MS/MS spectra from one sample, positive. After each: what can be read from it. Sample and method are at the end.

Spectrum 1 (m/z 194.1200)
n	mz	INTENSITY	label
1	87.044	69	C4H7O2+ (C7H9N lost)
2	89.060	75
3	107.086	19	C8H11+ (C3H5NO2 lost)
4	133.086	20
5	135.044	34	C8H7O2+ (C3H9N lost)
6	135.081	27	C9H11O+ (C2H5NO lost)
7	149.060	13	C9H9O2+ (C2H7N lost)
8	149.096	23	C10H13O+ (CH3NO lost)
9	153.055	13
10	194.118	100	C11H16NO2+ precursor
Best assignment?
C11H16NO2+; most likely C11H15NO2 as [M+H]+. No structure assigned. Estimated probability 0.84. Elutes at 49 s.

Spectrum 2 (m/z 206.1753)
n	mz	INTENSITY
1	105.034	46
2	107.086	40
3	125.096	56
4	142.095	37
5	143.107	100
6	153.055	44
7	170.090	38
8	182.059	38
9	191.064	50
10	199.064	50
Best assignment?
C10H24NO3+; most likely C10H20O3 as [M+NH4]+. No structure assigned. Much of the strong signal is not assigned to this ion. Elutes at 57 s.

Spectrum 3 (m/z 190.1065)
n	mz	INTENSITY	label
1	56.965	36
2	81.070	34	C6H9+ (C2H7NO4 lost)
3	95.049	39	C6H7O+ (C2H9NO3 lost)
4	113.060	54	C6H9O2+ (C2H7NO2 lost)
5	115.039	71	C5H7O3+ (C3H9NO lost)
6	137.060	37	C8H9O2+ (2 H2O + NH3 lost)
7	139.982	62
8	143.034	38
9	155.070	35	C8H11O3+ (H2O + NH3 lost)
10	167.977	100
What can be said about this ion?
C8H16NO4+; most likely C8H12O4 as [M+NH4]+. No structure assigned. Estimated probability 0.91. Elutes at 50 s.

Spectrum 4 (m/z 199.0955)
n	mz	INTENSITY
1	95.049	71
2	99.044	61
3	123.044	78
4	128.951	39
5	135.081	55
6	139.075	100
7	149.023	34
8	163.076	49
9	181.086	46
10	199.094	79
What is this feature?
Neutral losses: H2O to 181.086, 2 H2O to 163.076, C2H4O2 to 139.075, CH2O2 + H2O to 135.081. No confident formula. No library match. Elutes at 51 s.

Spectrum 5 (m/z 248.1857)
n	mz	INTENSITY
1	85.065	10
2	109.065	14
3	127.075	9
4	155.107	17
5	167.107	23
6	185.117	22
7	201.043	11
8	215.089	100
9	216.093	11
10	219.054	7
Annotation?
C12H26NO4+; most likely C12H22O4 as [M+NH4]+. No structure assigned. Elutes at 47 s.

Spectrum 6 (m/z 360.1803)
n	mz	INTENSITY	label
1	105.034	36	C7H5O+
2	149.060	14	C9H9O2+
3	161.095	3
4	163.076	100	C10H11O2+ (C10H15NO3 lost)
5	164.079	10
6	199.064	3
7	215.037	4
8	217.076	6
9	220.082	3
10	260.114	4
What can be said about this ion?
Tentatively Di(propylene glycol) dibenzoate, CC(COCC(C)OC(=O)c1ccccc1)OC(=O)c1ccccc1 (C20H22O5, [M+NH4]+). Likely class: Benzene and substituted derivatives. Estimated probability 0.61. Elutes at 57 s.
Chance of each structure for C20H22O5 [M+NH4]+: 0.61 Di(propylene glycol) dibenzoate, CC(COCC(C)OC(=O)c1ccccc1)OC(=O)c1ccccc1; 0.14 2-(2-benzoyloxypropoxy)propyl benzoate, CC(COC(=O)c1ccccc1)OCC(C)OC(=O)c1ccccc1; 0.06 2-(1-benzoyloxypropan-2-yloxy)propyl benzoate, CC(COC(=O)c1ccccc1)OC(C)COC(=O)c1ccccc1; 0.04 3-(3-benzoyloxypropoxy)propyl benzoate, O=C(OCCCOCCCOC(=O)c1ccccc1)c1ccccc1; 0.15 not listed

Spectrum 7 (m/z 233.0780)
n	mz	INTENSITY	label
1	95.049	27	C6H7O+ (C5H7NaO3 lost)
2	99.044	34	C5H7O2+ (C6H7NaO2 lost)
3	153.091	35	C9H13O2+ (C2HNaO2 lost)
4	163.076	24	C10H11O2+ (CH3NaO2 lost)
5	181.086	66	C10H13O3+ (CHNaO lost)
6	187.028	26
7	199.097	84
8	215.057	33
9	215.089	100
10	233.078	52	C11H14NaO4+ precursor
Annotation?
Tentative composition C11H14NaO4+. This ion alone may not settle the call. Estimated probability 0.87. Elutes at 46 s.

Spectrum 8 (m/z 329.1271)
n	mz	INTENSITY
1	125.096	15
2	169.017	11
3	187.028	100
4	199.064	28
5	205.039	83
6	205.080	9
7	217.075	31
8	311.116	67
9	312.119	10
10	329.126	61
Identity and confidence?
Neutral losses: H2O to 311.116. Tentative formulas, best first: C12H27O6P2+ 0.46. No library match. Elutes at 60 s.

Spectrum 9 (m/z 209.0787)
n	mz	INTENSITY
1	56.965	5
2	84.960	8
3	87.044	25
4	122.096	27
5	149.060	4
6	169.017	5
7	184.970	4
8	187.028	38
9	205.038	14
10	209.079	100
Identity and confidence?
Ion formula C9H14NaO4+; adduct and structure open. This ion alone may not settle the call. Elutes at 48 s.

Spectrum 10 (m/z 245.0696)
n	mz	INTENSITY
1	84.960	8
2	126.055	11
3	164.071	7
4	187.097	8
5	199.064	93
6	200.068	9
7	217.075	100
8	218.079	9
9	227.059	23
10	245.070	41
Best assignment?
Likely metal adduct ion. Estimated probability 0.85. Elutes at 57 s.

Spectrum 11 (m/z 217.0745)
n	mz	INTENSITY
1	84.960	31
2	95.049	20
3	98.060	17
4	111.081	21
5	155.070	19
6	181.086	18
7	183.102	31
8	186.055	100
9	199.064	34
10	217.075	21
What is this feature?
Neutral losses: H2O to 199.064. No confident formula. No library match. Elutes at 63 s.

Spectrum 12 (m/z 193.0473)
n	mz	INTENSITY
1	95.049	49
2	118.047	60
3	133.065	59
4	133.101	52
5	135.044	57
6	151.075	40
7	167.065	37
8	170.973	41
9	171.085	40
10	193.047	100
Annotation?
Tentative composition C8H10NaO4+. Much of the strong signal is not assigned to this ion. Elutes at 64 s.

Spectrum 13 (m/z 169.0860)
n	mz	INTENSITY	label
1	81.070	45	C6H9+ (C3H4O3 lost)
2	95.086	35	C7H11+ (C2H2O3 lost)
3	109.065	70	C7H9O+ (C2H4O2 lost)
4	111.044	27	C6H7O2+ (C3H6O lost)
5	123.081	56	C8H11O+ (CH2O2 lost)
6	127.039	50	C6H7O3+ (C3H6 lost)
7	137.023	100
8	141.055	63	C7H9O3+ (C2H4 lost)
9	141.091	80	C8H13O2+ (CO lost)
10	151.076	29	C9H11O2+ (H2O lost)
Annotation?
C9H13O3+; most likely C9H12O3 as [M+H]+. No structure assigned. Estimated probability 0.76. Elutes at 49 s.
Chance of each structure for C9H12O3 [M+H]+: 0.05 Epoxyoxophorone, CC1(C)CC(=O)C2OC2(C)C1=O; 0.05 8-oxaspiro[4.5]decane-7,9-dione, O=C1CC2(CCCC2)CC(=O)O1; 0.90 not listed

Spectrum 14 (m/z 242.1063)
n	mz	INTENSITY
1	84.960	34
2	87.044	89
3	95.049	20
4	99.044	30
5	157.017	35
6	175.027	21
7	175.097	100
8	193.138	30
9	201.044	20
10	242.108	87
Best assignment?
Low-mass fragments fit 95.049 C6H7O+. Tentative formulas, best first: C8H20NO5S+ 0.10. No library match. Elutes at 46 s.

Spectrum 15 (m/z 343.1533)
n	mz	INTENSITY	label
1	89.060	1
2	95.049	1
3	105.034	68	C7H5O+
4	106.037	4
5	117.091	4
6	163.076	100	C10H11O2+ (C10H12O3 lost)
7	164.079	11
8	189.044	2
Best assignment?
Tentatively Di(propylene glycol) dibenzoate, CC(COCC(C)OC(=O)c1ccccc1)OC(=O)c1ccccc1 (C20H22O5, [M+H]+). Estimated probability 0.61. Elutes at 51 s.
Chance of each structure for C20H22O5 [M+H]+: 0.61 Di(propylene glycol) dibenzoate, CC(COCC(C)OC(=O)c1ccccc1)OC(=O)c1ccccc1; 0.11 2-(2-benzoyloxypropoxy)propyl benzoate, CC(COC(=O)c1ccccc1)OCC(C)OC(=O)c1ccccc1; 0.10 3-(3-benzoyloxypropoxy)propyl benzoate, O=C(OCCCOCCCOC(=O)c1ccccc1)c1ccccc1; 0.09 2-(1-benzoyloxypropan-2-yloxy)propyl benzoate, CC(COC(=O)c1ccccc1)OC(C)COC(=O)c1ccccc1; 0.09 not listed

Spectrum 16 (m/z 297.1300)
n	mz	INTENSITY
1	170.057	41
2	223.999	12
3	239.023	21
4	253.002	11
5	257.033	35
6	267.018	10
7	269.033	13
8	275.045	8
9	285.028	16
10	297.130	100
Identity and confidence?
Tentative composition C13H22NaO6+. This ion alone may not settle the call. Elutes at 57 s.

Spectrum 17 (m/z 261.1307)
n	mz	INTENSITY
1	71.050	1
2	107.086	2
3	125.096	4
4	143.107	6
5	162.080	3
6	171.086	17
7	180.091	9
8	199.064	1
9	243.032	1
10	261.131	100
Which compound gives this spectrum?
Ion formula C10H22NaO6+; adduct and structure open. This ion alone may not settle the call. Elutes at 63 s.

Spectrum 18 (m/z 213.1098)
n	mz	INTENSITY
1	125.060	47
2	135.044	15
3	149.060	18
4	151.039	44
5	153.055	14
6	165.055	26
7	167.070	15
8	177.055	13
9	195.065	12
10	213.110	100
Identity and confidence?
Tentative composition C9H18NaO4+. This spectrum alone may not be enough to confirm it. Elutes at 63 s.

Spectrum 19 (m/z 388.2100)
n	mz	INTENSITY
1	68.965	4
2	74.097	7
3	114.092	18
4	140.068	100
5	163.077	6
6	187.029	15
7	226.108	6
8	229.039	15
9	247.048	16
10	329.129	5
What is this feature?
Tentative composition C22H30NO5+. This scan alone may not settle the call. Much of the strong signal is not assigned to this ion. Elutes at 64 s.

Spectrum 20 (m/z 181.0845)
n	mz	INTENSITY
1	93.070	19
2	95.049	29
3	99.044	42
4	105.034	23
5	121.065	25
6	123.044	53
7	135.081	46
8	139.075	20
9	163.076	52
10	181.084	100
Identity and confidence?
Low-mass fragments fit 93.070 C7H9+. No confident formula. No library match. Elutes at 49 s.

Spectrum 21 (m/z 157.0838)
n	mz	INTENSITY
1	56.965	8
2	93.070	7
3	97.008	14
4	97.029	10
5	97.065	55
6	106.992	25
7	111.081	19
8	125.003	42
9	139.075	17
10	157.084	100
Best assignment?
Tentative composition C6H14NaO3+. This scan alone may not settle the call. Elutes at 46 s.

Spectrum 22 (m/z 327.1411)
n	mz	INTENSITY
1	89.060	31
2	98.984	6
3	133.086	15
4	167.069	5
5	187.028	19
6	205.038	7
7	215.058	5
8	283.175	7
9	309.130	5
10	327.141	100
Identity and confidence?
Neutral losses: H2O to 309.130. Low-mass fragments fit 89.060 C4H9O2+. No confident formula. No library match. Elutes at 48 s.

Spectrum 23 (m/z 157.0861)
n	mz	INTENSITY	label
1	93.070	33	C7H9+ (CH2O2 + H2O lost)
2	97.008	26
3	97.065	46	C6H9O+ (C2H4O2 lost)
4	98.060	34
5	106.992	39
6	111.044	26	C6H7O2+ (C2H6O lost)
7	111.081	80	C7H11O+ (CH2O2 lost)
8	125.003	67
9	139.075	100	C8H11O2+ (H2O lost)
10	157.086	18	C8H13O3+ precursor
What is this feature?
C8H13O3+; most likely C8H12O3 as [M+H]+. No structure assigned. Estimated probability 0.73. Elutes at 61 s.
Chance of each structure for C8H12O3 [M+H]+: 0.07 6-(2-oxopropyl)oxan-2-one, CC(=O)CC1CCCC(=O)O1; 0.05 5-butanoyloxolan-2-one, CCCC(=O)C1CCC(=O)O1; 0.03 3-(3-oxobutyl)oxolan-2-one, CC(=O)CCC1CCOC1=O; 0.85 not listed

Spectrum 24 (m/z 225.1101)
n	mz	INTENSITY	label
1	95.049	2	C6H7O+ (C4H11NaO3 lost)
2	111.081	2	C7H11O+ (C3H7NaO3 lost)
3	125.060	2	C7H9O2+ (C3H9NaO2 lost)
4	155.975	2
5	183.099	13	C8H16NaO3+ (C2H2O lost)
6	184.103	2
7	206.070	2
8	207.099	5	C10H16NaO3+ (H2O lost)
9	207.137	2
10	225.110	100	C10H18NaO4+ precursor
Identity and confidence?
C10H18NaO4+; most likely C10H18O4 as [M+Na]+. No structure assigned. This scan alone may not settle the call. Estimated probability 0.78. Elutes at 62 s.

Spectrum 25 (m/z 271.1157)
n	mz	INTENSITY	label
1	87.044	29	C4H7O2+ (C7H13NaO4 lost)
2	103.039	5	C4H7O3+ (C7H13NaO3 lost)
3	131.070	6	C6H11O3+ (C5H9NaO3 lost)
4	143.107	5	C8H15O2+ (C3H5NaO4 lost)
5	171.085	19
6	180.091	9
7	192.073	6
8	206.070	4
9	219.122	6	C10H19O5+ (CHNaO lost)
10	271.115	100	C11H20NaO6+ precursor
Identity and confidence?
Tentative composition C11H20NaO6+. Estimated probability 0.56. Elutes at 62 s.

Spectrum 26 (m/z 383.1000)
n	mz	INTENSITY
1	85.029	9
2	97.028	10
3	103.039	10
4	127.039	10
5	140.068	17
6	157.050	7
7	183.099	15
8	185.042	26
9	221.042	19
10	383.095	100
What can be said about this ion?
Low-mass fragments fit 103.039 C4H7O3+, 85.029 C4H5O2+. No confident formula. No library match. Elutes at 63 s.

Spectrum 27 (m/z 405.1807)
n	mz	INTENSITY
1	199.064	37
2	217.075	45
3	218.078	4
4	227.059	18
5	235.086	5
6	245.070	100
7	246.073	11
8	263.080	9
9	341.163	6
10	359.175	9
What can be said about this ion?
Tentative formulas, best first: C16H29N4O6S+ 0.21. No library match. Elutes at 59 s.

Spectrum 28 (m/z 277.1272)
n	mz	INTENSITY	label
1	95.050	4
2	99.044	3
3	179.107	6
4	213.924	3
5	223.098	3
6	235.169	14
7	241.109	8
8	259.115	100	C10H20NaO6+ (H2O lost)
9	260.118	16
10	277.127	84	C10H22NaO7+ precursor
What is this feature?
Tentative composition C10H22NaO7+. This scan alone may not settle the call. Estimated probability 0.68. Elutes at 64 s.

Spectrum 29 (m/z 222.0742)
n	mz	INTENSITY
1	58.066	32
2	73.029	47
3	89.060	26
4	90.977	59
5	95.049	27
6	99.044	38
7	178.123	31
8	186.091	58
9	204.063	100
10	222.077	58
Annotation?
Neutral losses: H2O to 204.063. Low-mass fragments fit 99.044 C5H7O2+, 89.060 C4H9O2+, 73.029 C3H5O2+, 58.066 C3H8N+. No confident formula. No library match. Elutes at 54 s.

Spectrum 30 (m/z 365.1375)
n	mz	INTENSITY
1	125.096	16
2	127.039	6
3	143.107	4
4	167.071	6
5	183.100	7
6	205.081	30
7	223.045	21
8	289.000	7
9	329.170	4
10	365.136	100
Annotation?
Tentative composition C20H22NaO5+. This scan alone may not settle the call. Elutes at 61 s.

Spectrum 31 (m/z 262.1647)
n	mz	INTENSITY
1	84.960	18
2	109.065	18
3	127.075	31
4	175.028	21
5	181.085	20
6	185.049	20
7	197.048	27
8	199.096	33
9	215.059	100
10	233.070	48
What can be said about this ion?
Ion formula C12H24NO5+; adduct and structure open. This scan alone may not settle the call. Much of the strong signal is not assigned to this ion. Elutes at 48 s.

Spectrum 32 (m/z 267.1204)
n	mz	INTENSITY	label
1	73.029	8	C3H5O2+ (C9H15NaO3 lost)
2	87.044	3	C4H7O2+ (C8H13NaO3 lost)
3	89.060	7	C4H9O2+ (C8H11NaO3 lost)
4	99.044	6	C5H7O2+ (C7H13NaO3 lost)
5	109.065	5	C7H9O+ (C5H11NaO4 lost)
6	209.078	6	C9H14NaO4+ (C3H6O lost)
7	209.118	5	C12H17O3+ (H3NaO2 lost)
8	244.002	3
9	249.147	3
10	267.120	100	C12H20NaO5+ precursor
Annotation?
C12H20NaO5+; most likely C12H20O5 as [M+Na]+. No structure assigned. This scan alone may not settle the call. Estimated probability 0.75. Elutes at 47 s.

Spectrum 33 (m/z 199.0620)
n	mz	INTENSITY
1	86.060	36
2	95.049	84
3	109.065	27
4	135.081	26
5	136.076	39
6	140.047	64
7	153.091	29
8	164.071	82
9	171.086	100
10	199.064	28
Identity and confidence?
Low-mass fragments fit 86.060 C4H8NO+. No confident formula. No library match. Elutes at 60 s.

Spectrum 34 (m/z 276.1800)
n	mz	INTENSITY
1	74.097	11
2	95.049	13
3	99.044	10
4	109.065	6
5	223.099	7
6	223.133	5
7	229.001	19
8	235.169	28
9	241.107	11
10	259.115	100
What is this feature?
Tentative composition C13H26NO5+. This ion alone may not settle the call. Much of the strong signal is not assigned to this ion. Elutes at 50 s.

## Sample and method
Sample origin: Homo sapiens
Acquired on: Q Exactive
Study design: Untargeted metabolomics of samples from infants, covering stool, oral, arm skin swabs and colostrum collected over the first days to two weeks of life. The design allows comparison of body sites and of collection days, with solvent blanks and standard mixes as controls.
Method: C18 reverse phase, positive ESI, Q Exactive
Time: day 7
Material: arm skin swab
Extract: ethanol-water (9:1)
Repository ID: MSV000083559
